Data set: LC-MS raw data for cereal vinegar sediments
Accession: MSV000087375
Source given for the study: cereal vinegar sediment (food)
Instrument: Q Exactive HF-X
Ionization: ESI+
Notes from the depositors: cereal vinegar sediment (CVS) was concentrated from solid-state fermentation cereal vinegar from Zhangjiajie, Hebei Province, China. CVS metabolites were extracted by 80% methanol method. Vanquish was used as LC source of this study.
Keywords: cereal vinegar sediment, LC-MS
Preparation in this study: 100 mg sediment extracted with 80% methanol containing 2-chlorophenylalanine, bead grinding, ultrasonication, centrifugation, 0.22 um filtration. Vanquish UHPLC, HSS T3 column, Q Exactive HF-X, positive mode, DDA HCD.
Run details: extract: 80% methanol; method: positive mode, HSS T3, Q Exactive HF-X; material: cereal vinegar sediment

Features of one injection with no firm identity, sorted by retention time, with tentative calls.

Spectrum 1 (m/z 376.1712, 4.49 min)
(130.050 999) [C5H8NO3+] (226.072 920) [C10H12NO5+ (loss of C5H14N2O3)] (376.168 499) (358.153 480) (201.124 360) [C9H17N2O3+ (loss of C6H9NO5)] (97.029 312) [C5H5O2+] (72.082 274) [C4H10N+] (148.061 230) [C5H10NO4+] (137.060 228) [C8H9O2+] (183.113 217) [C9H15N2O2+ (loss of C6H11NO6)] (144.102 195) [C7H14NO2+] (180.066 179) [C9H10NO3+ (loss of C6H16N2O5)] (214.108 177) [C10H16NO4+ (loss of C5H10N2O4)] (245.114 142) [C10H17N2O5+ (loss of C5H9NO3)] (244.082 137) (84.045 126) [C4H6NO+] (232.119 113) [C10H18NO5+ (loss of C5H8N2O3)] (73.029 112) [C3H5O2+]
ID: C15H26N3O8+; most likely C15H25N3O8 as [M+H]+. No structure assigned. Estimated probability 0.82.

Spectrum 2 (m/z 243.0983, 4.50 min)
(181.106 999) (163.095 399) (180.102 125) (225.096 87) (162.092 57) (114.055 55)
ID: Ion formula probably C10H15N2O5+. This ion alone may not settle the call. Much of the strong signal is not assigned to this ion.

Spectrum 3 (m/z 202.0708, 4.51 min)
(156.066 999) [C7H10NO3+ (loss of CH2O2)] (84.045 196) [C4H6NO+ (loss of C4H6O4)] (202.072 161) [C8H12NO5+ precursor] (156.102 123) (184.097 107) (161.003 85) (184.134 82) (130.008 65) (90.056 59) [C3H8NO2+ (loss of C5H4O3)] (128.071 57) [C6H10NO2+ (loss of C2H2O3)] (86.097 54) [C5H12N+ (loss of C3O5)] (148.019 50) (184.061 48) [C8H10NO4+ (loss of H2O)] (179.013 48) (157.134 45)
ID: C8H12NO5+; most likely C8H11NO5 as [M+H]+. No structure assigned. Estimated probability 0.83.
Ranked candidates for C8H11NO5 [M+H]+: 1-(1-carboxyethyl)-5-oxopyrrolidine-2-carboxylic acid, CC(C(=O)O)N1C(=O)CCC1C(=O)O, p=43%; 1-(2-carboxyethyl)-5-oxopyrrolidine-2-carboxylic acid, O=C(O)CCN1C(=O)CCC1C(=O)O, p=5%; something else, p=52%

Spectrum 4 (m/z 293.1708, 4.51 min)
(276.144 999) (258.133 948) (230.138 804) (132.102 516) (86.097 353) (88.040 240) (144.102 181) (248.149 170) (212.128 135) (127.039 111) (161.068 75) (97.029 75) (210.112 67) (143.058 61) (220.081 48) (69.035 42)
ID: Low-mass fragments fit 97.029 C5H5O2+, 88.040 C3H6NO2+, 86.097 C5H12N+. Often a marker: 86.097 (leucine or isoleucine immonium); isomers are possible.

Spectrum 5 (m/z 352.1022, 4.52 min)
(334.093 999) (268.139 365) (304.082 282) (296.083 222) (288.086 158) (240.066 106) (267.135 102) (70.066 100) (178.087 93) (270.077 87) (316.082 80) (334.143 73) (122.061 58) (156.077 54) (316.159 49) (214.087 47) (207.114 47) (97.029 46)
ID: Mass differences fit H2O to 334.093. Low-mass fragments fit 156.077 C6H10N3O2+, 122.061 C7H8NO+, 70.066 C4H8N+.

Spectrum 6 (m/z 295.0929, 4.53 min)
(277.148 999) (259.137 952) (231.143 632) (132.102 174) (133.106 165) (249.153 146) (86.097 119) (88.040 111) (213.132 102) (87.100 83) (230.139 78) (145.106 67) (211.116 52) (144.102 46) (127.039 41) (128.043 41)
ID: Low-mass fragments fit 88.040 C3H6NO2+, 86.097 C5H12N+.

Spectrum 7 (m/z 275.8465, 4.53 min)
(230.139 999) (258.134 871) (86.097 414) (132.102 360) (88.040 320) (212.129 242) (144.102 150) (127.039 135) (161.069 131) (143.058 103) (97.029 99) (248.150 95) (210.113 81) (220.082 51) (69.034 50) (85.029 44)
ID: Unassigned.

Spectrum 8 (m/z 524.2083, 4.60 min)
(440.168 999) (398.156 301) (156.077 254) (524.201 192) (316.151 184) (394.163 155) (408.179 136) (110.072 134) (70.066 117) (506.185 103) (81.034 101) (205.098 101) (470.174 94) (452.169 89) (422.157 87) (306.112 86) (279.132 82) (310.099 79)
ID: Low-mass fragments fit 156.077 C6H10N3O2+, 110.072 C5H8N3+, 81.034 C5H5O+, 70.066 C4H8N+.

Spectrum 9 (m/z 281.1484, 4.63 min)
(121.065 999) [C8H9O+ (loss of C6H12N2O3)] (281.151 201) [C14H21N2O4+ precursor] (162.077 133) [C6H12NO4+ (loss of C8H9N)] (150.092 130) [C9H12NO+ (loss of C5H9NO3)] (264.124 119) [C14H18NO4+ (loss of NH3)] (168.049 74) (144.066 62) [C6H10NO3+ (loss of C8H11NO)] (263.102 61) (86.097 55) [C5H12N+ (loss of C9H9NO4)] (236.092 53) [C12H14NO4+ (loss of C2H7N)] (70.066 49) [C4H8N+]
ID: C14H21N2O4+; most likely C14H20N2O4 as [M+H]+. No structure assigned. Estimated probability 0.72.

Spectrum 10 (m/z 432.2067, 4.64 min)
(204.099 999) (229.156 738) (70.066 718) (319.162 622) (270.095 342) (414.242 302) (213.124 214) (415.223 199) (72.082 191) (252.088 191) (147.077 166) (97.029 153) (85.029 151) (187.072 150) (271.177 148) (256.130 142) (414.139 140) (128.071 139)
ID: Low-mass fragments fit 147.077 C5H11N2O3+, 128.071 C6H10NO2+, 97.029 C5H5O2+, 85.029 C4H5O2+, 72.082 C4H10N+, 70.066 C4H8N+. Often a marker: 70.066 (proline immonium); isomers are possible.

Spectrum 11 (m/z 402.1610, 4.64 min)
(227.140 999) (240.124 470) [C12H18NO4+ (loss of C2H10O8)] (255.134 445) (127.039 445) [C6H7O3+] (187.060 412) (205.072 401) [C8H13O6+ (loss of C6H15NO6)] (85.029 329) [C4H5O2+] (222.114 327) [C12H16NO3+ (loss of C2H12O9)] (222.077 324) [C11H12NO4+ (loss of C3H16O8)] (126.092 309) (70.066 274) (97.029 260) [C5H5O2+] (384.130 260) (109.029 259) [C6H5O2+] (384.176 249) (145.050 240) [C6H9O4+] (81.034 217) [C5H5O+] (209.129 216)
ID: Ion formula probably C14H28NO12+. Estimated probability 0.66.

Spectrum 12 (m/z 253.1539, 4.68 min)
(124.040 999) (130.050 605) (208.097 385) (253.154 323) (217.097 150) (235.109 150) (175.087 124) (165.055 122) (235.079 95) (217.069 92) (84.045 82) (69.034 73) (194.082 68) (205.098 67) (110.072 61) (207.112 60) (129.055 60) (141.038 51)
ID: Mass differences fit C2H7N to 208.097. Low-mass fragments fit 130.050 C5H8NO3+, 129.055 C6H9O3+, 124.040 C6H6NO2+, 84.045 C4H6NO+, 69.034 C4H5O+. Tentative formulas, best first: C13H21N2O3+, score 0.16.

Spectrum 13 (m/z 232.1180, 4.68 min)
(232.118 999) [C10H18NO5+ precursor] (189.066 546) (214.108 533) [C10H16NO4+ (loss of H2O)] (72.082 432) [C4H10N+ (loss of C6H8O5)] (214.143 419) (187.108 407) (86.097 372) [C5H12N+ (loss of C5H6O5)] (98.097 264) [C6H12N+ (loss of C4H6O5)] (118.087 251) [C5H12NO2+ (loss of C5H6O3)] (186.076 240) (88.076 207) [C4H10NO+ (loss of C6H8O4)] (186.113 186) [C9H16NO3+ (loss of CH2O2)] (97.029 166) [C5H5O2+ (loss of C5H13NO3)] (186.150 156) (86.061 155) [C4H8NO+ (loss of C6H10O4)] (70.030 151) [C3H4NO+ (loss of C7H14O4)] (70.066 143) [C4H8N+ (loss of C6H10O5)] (172.097 127) [C8H14NO3+ (loss of C2H4O2)]
ID: Ion formula probably C10H18NO5+. Estimated probability 0.89.

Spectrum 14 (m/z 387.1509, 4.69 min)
(147.077 999) [C5H11N2O3+] (130.050 885) [C5H8NO3+] (84.045 495) [C4H6NO+] (70.066 315) [C4H8N+] (241.082 251) [C10H13N2O5+ (loss of C5H10N2O3)] (85.029 232) [C4H5O2+] (195.077 229) [C9H11N2O3+ (loss of C6H12N2O5)] (187.109 223) [C8H15N2O3+] (102.055 207) [C4H8NO2+] (272.125 202) [C11H18N3O5+ (loss of C4H5NO3)] (101.071 199) [C4H9N2O+] (213.087 198) [C9H13N2O4+ (loss of C6H10N2O4)] (145.050 181) [C6H9O4+] (369.131 179) (97.029 176) [C5H5O2+] (208.098 163) [C11H14NO3+ (loss of C4H9N3O5)] (245.114 152) [C10H17N2O5+ (loss of C5H6N2O3)] (84.082 141) [C5H10N+]
ID: Ion formula probably C15H23N4O8+. Estimated probability 0.71.

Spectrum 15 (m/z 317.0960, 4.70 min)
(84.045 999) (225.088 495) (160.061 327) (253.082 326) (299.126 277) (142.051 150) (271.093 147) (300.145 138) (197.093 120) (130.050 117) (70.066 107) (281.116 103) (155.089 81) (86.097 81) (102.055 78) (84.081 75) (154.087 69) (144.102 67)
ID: Mass differences fit CH2O2 to 271.093, CH2O2 + H2O to 253.082. Low-mass fragments fit 160.061 C6H10NO4+, 142.051 C6H8NO3+, 130.050 C5H8NO3+, 102.055 C4H8NO2+, 86.097 C5H12N+, 84.081 C5H10N+, 84.045 C4H6NO+, 70.066 C4H8N+. Often a marker: 84.045 (glutamate or glutamine fragment); isomers are possible.

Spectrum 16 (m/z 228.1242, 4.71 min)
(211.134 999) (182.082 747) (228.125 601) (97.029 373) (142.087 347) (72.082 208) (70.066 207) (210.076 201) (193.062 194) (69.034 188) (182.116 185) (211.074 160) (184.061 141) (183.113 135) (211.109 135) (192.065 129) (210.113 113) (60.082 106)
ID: Low-mass fragments fit 142.087 C7H12NO2+, 97.029 C5H5O2+, 72.082 C4H10N+, 70.066 C4H8N+, 69.034 C4H5O+. Often a marker: 70.066 (proline immonium); isomers are possible.

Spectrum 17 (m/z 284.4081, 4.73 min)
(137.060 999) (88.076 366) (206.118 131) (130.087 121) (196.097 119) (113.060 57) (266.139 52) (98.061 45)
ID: Unassigned.

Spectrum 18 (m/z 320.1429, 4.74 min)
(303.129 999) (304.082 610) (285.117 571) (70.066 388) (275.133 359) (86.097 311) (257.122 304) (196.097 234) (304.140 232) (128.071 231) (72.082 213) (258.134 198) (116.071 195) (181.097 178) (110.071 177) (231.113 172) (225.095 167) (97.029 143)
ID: Low-mass fragments fit 128.071 C6H10NO2+, 116.071 C5H10NO2+, 110.071 C5H8N3+, 97.029 C5H5O2+, 86.097 C5H12N+, 72.082 C4H10N+. Often a marker: 110.071 (histidine immonium), 86.097 (leucine or isoleucine immonium); isomers are possible.

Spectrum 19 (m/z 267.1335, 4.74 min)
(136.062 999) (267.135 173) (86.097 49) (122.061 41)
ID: The ion is C13H19N2O4+. A better scan would help confirm this.

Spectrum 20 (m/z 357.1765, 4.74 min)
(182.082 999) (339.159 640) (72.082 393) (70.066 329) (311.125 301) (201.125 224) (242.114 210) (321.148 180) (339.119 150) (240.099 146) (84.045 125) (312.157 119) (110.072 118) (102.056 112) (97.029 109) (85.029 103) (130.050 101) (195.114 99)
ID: Mass differences fit CH3NO to 312.157. Low-mass fragments fit 130.050 C5H8NO3+, 110.072 C5H8N3+, 102.056 C4H8NO2+, 97.029 C5H5O2+, 85.029 C4H5O2+, 84.045 C4H6NO+, 72.082 C4H10N+, 70.066 C4H8N+. Often a marker: 70.066 (proline immonium); isomers are possible.

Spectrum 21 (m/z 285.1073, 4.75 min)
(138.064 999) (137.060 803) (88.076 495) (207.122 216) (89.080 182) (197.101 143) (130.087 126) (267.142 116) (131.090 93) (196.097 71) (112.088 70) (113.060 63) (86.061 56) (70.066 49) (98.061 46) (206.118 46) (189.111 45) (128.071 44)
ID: Low-mass fragments fit 130.087 C6H12NO2+, 113.060 C6H9O2+, 112.088 C5H10N3+, 88.076 C4H10NO+, 86.061 C4H8NO+.

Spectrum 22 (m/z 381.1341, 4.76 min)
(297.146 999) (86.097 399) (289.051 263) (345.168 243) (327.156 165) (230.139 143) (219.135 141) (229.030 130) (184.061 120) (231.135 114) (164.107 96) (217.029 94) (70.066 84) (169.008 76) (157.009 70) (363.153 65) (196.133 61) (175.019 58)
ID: Low-mass fragments fit 164.107 C10H14NO+, 86.097 C5H12N+, 70.066 C4H8N+. Often a marker: 86.097 (leucine or isoleucine immonium); isomers are possible.

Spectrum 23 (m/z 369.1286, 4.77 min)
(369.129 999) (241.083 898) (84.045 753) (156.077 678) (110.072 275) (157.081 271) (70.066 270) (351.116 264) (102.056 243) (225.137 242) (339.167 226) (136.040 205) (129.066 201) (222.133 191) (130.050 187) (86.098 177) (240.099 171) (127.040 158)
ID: Low-mass fragments fit 156.077 C6H10N3O2+, 130.050 C5H8NO3+, 127.040 C6H7O3+, 110.072 C5H8N3+, 102.056 C4H8NO2+, 84.045 C4H6NO+, 70.066 C4H8N+. Often a marker: 110.072 (histidine immonium), 84.045 (glutamate or glutamine fragment), 70.066 (proline immonium); isomers are possible.

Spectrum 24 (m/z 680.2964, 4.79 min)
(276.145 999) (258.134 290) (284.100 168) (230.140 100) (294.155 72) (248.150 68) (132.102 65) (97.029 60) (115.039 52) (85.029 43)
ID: Low-mass fragments fit 132.102 C6H14NO2+, 115.039 C5H7O3+, 97.029 C5H5O2+.

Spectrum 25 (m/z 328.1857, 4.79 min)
(310.129 999) (154.087 731) [C8H12NO2+ (loss of C7H14N2O3)] (328.187 279) [C15H26N3O5+ precursor] (84.082 225) [C5H10N+] (310.176 213) (70.066 168) [C4H8N+] (264.171 162) [C14H22N3O2+ (loss of CH2O2 + H2O)] (166.087 159) [C9H12NO2+ (loss of C6H14N2O3)] (129.103 122) [C6H13N2O+ (loss of C9H13NO4)] (311.129 121) (152.035 112) [C7H6NO3+ (loss of C8H20N2O2)] (263.140 110) [C14H19N2O3+ (loss of CH7NO2)] (168.066 84) [C8H10NO3+ (loss of C7H16N2O2)] (251.104 77) [C12H15N2O4+ (loss of C3H11NO)] (283.092 71) (97.029 69) [C5H5O2+] (292.166 64) [C15H22N3O3+ (loss of 2 H2O)] (292.119 62)
ID: Ion formula probably C15H26N3O5+. Estimated probability 0.84.
